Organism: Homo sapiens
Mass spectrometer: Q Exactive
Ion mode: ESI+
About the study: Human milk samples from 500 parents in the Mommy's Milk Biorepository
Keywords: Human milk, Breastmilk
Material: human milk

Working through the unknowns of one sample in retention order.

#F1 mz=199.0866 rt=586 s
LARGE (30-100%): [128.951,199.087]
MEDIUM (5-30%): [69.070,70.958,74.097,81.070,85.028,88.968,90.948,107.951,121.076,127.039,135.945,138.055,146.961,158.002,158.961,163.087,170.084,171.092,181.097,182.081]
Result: Ion C12H11N2O+, likely [M+H]+ of C12H10N2O; structure open.

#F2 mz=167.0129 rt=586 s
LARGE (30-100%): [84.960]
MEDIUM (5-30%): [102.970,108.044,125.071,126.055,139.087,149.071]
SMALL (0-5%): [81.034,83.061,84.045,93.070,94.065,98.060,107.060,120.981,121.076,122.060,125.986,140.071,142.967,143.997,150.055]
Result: Reads as calcium adduct ion (CaC5H7N2O2+). Estimated probability 0.65.

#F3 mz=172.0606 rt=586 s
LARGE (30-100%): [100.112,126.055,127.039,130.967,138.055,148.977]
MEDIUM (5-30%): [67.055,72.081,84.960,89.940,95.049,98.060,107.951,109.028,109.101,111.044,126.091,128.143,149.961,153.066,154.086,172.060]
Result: Composition C7H10NO4+; not identified further. A better scan would help confirm this. Some main peaks are unassigned, so the spectrum may be mixed.

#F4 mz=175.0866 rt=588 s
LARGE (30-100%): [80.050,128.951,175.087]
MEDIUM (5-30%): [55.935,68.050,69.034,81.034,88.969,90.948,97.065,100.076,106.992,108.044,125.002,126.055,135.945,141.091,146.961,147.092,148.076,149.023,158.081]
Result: Ion formula probably C10H11N2O+. A better scan would help confirm this. Estimated probability 0.80.
Peak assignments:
68.050 = C4H6N+
69.034 = C4H5O+
80.050 = C5H6N+ (C5H5NO lost)
81.034 = C5H5O+ (C5H6N2 lost)
97.065 = C6H9O+ (C4H2N2 lost)
108.044 = C6H6NO+ (C4H5N lost)
147.092 = C9H11N2+ (CO lost)
148.076 = C9H10NO+ (HCN lost)
175.087 = precursor

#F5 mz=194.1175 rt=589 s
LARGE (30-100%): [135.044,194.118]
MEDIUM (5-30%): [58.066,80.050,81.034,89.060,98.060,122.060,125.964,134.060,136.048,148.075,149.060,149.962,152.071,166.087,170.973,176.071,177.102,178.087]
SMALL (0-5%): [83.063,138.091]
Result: Ion C11H16NO2+, likely [M+H]+ of C11H15NO2; structure open. Estimated probability 0.85.
Peak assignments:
58.066 = C3H8N+
80.050 = C5H6N+
81.034 = C5H5O+
98.060 = C5H8NO+ (C6H8O lost)
122.060 = C7H8NO+ (C4H8O lost)
134.060 = C8H8NO+ (C3H8O lost)
135.044 = C8H7O2+ (C3H9N lost)
138.091 = C8H12NO+ (C3H4O lost)
148.075 = C9H10NO+ (C2H6O lost)
149.060 = C9H9O2+ (C2H7N lost)
152.071 = C8H10NO2+ (C3H6 lost)
166.087 = C9H12NO2+ (C2H4 lost)
178.087 = C10H12NO2+ (CH4 lost)
194.118 = precursor
Possible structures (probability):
isoproterenol, CC(C)NCC(O)c1ccc(O)c(O)c1 as [M+H-H2O]+ (0.17)
(4-carboxyphenyl)methyl-trimethylazanium, C[N+](C)(C)Cc1ccc(C(=O)O)cc1 as [M]+ (0.05)
not listed (0.78)

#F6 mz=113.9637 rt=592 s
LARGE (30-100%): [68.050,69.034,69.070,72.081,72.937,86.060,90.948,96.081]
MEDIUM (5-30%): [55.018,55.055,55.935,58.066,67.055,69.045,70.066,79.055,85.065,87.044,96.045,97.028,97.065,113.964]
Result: Reads as iron adduct ion (FeC2H4NO+). A better scan would help confirm this. Estimated probability 0.95.

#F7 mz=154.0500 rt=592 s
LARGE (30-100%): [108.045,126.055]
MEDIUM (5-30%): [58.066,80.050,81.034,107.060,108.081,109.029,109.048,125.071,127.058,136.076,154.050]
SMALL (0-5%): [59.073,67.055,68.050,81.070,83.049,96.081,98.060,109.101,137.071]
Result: Ion C7H8NO3+, likely [M+H]+ of C7H7NO3; structure open. Estimated probability 0.81.
Peak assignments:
67.055 = C5H7+ (C2HNO3 lost)
80.050 = C5H6N+ (C2H2O3 lost)
81.034 = C5H5O+ (C2H3NO2 lost)
98.060 = C5H8NO+ (C2O2 lost)
108.045 = C6H6NO+ (CH2O2 lost)
109.029 = C6H5O2+ (CH3NO lost)
126.055 = C6H8NO2+ (CO lost)
154.050 = precursor

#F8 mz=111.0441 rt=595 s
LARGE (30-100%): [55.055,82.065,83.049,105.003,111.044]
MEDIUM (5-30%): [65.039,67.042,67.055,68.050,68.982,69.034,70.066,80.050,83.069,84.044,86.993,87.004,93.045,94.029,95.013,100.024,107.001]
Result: Ion C6H7O2+, likely [M+H]+ of C6H6O2; structure open.

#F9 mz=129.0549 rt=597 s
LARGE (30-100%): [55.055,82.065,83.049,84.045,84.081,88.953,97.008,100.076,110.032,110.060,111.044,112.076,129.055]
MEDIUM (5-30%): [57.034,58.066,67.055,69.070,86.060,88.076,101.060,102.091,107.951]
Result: Losses from the precursor: H2O to 111.044, CO to 101.060, CH2O2 to 83.049, C2H2O3 to 55.055. By mass alone: 111.044 C6H7O2+, 101.060 C5H9O2+, 84.045 C4H6NO+, 83.049 C5H7O+, 69.070 C5H9+, 67.055 C5H7+, 57.034 C3H5O+. Formula: undetermined. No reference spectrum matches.

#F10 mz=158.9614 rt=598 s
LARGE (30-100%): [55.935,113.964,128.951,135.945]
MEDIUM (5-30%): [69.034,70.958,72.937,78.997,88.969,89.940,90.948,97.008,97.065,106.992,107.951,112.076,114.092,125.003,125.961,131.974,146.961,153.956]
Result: Likely inorganic or metal-containing ion. Estimated probability 0.80.
